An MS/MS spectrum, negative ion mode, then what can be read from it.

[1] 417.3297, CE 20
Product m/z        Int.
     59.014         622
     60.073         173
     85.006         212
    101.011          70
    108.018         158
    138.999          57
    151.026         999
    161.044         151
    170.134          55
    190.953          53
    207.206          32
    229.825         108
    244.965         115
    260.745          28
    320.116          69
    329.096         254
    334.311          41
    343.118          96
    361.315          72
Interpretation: No annotation. RT 3.1 min.

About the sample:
Species named by the depositors: Mesocricetus auratus
MS platform: Agilent 6545 QTOF
Preparation in this study: Right brain hemisphere snap-frozen, lipids extracted at CEMBIO; reversed-phase UHPLC (Poroshell 120 EC-C18) with Agilent 6545 QTOF-MS, positive and negative ESI, iterative MS/MS.
Study design: Untargeted lipidomics of Syrian hamster brain across hibernation stages: torpor, arousal and euthermic control. The study uses iterative MS/MS to annotate brain lipids and re-identify a methylated lysophosphatidic acid that increases in torpor.
Run details: material: Brain; chromatography: Reversed phase; Agilent InfinityLab Poroshell 120 EC-C18 (100 x 3mm,2.7um)
Study: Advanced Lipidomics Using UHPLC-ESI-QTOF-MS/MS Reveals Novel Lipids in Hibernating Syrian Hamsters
